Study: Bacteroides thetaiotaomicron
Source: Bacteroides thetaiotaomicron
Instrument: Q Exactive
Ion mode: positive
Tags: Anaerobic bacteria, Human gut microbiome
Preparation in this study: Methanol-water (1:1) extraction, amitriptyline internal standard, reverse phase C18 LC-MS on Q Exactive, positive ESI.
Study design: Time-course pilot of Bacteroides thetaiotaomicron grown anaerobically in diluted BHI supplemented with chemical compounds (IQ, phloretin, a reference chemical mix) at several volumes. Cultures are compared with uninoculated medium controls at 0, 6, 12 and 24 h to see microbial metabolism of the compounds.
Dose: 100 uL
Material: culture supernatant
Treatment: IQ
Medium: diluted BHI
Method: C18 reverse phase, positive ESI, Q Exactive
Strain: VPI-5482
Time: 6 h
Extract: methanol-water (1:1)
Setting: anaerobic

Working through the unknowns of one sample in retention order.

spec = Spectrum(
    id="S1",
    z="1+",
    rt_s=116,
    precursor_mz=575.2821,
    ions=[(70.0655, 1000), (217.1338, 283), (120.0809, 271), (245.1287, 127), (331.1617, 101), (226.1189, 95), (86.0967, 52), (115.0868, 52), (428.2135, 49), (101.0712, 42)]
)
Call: Likely NC(=O)CCC(NC(=O)C1CCCN1C(=O)C1CCCN1C(=O)C(N)Cc1ccccc1)C(=O)NC(CO)C(=O)O or a close isomer (C27H38N6O8, [M+H]+). Estimated probability 0.73.
Ranked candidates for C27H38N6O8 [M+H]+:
  NC(=O)CCC(NC(=O)C1CCCN1C(=O)C1CCCN1C(=O)C(N)Cc1ccccc1)C(=O)NC(CO)C(=O)O, p=73%
  something else, p=27%

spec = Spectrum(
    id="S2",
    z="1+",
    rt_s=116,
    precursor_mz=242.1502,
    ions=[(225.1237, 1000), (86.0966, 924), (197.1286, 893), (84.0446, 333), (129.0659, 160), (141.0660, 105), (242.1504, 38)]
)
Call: [M+H]+ of C11H19N3O3; a weak lead is CC(C)CC1NC(=O)C(CCC(N)=O)NC1=O or something close to it. Estimated probability 0.64.
Ranked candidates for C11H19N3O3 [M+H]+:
  CC(C)CC1NC(=O)C(CCC(N)=O)NC1=O, p=64%
  3-(5-butan-2-yl-3,6-dioxopiperazin-2-yl)propanamide, CCC(C)C1NC(=O)C(CCC(N)=O)NC1=O (in silico), p=3%
  something else, p=33%

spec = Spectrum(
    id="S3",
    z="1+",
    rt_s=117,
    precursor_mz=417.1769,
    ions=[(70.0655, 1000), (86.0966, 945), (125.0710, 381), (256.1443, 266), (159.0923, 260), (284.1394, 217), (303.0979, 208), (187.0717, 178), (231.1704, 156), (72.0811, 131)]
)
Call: Likely O=C(O)CC(NC(=O)C(Cc1c[nH]c2ccccc12)NC(=O)C1CCCN1)C(=O)O or a close isomer (C20H24N4O6, [M+H]+). Estimated probability 0.73.
Ranked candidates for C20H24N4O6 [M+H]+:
  O=C(O)CC(NC(=O)C(Cc1c[nH]c2ccccc12)NC(=O)C1CCCN1)C(=O)O, p=73%
  something else, p=27%

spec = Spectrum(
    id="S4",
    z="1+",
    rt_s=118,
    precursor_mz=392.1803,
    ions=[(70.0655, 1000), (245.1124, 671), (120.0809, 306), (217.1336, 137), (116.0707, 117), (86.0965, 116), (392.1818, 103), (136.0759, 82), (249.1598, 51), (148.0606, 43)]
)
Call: C19H26N3O6+; most likely C19H25N3O6 as [M+H]+. No structure assigned. Estimated probability 0.78.
Ranked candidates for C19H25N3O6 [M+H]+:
  Pro-Phe-Glu, O=C(O)CCC(NC(=O)C(Cc1ccccc1)NC(=O)C1CCCN1)C(=O)O, p=9%
  Pro-Glu-Phe, O=C(O)CCC(NC(=O)C1CCCN1)C(=O)NC(Cc1ccccc1)C(=O)O, p=9%
  COC(=O)C(CC(=O)O)NC(=O)C1CCCN1C(=O)C(N)Cc1ccccc1 (in silico), p=3%
  something else, p=79%

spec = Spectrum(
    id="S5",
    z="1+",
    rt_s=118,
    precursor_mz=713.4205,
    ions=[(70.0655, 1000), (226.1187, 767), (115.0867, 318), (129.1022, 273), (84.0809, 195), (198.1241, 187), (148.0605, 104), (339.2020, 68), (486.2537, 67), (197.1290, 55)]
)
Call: C32H57N8O10+; most likely C32H56N8O10 as [M+H]+. No structure assigned. Class: Carboxylic acids and derivatives. Estimated probability 0.85.

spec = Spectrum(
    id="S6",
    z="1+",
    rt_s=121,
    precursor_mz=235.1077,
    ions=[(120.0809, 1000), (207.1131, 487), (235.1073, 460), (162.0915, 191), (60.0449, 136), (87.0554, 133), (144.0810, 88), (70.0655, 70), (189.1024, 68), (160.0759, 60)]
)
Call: [M+H]+ of C12H14N2O3; a weak lead is CYCLO(-PHE-SER), O=C1NC(Cc2ccccc2)C(=O)NC1CO or something close to it. Estimated probability 0.63.
Ranked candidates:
  CYCLO(-PHE-SER), O=C1NC(Cc2ccccc2)C(=O)NC1CO as [M+H]+, p=63%
  Ser-phe, NC(CO)C(=O)NC(Cc1ccccc1)C(=O)O as [M+H-H2O]+, p=6%
  something else, p=31%

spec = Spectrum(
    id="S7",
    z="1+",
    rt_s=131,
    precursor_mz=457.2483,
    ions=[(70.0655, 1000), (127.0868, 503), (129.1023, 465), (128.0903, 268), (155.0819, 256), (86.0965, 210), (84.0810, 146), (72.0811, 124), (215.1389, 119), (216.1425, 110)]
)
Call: C20H34N5O7+; most likely C20H33N5O7 as [M+H]+. No structure assigned. The selected precursor is its M+1 isotope peak. Estimated probability 0.72.

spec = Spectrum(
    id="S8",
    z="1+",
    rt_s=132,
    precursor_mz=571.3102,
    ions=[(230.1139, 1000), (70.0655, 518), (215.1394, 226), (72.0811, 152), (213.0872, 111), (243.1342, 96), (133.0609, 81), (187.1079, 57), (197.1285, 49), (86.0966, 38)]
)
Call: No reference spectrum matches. Formula: undetermined. By mass alone: 72.0811 C4H10N+, 70.0655 C4H8N+.
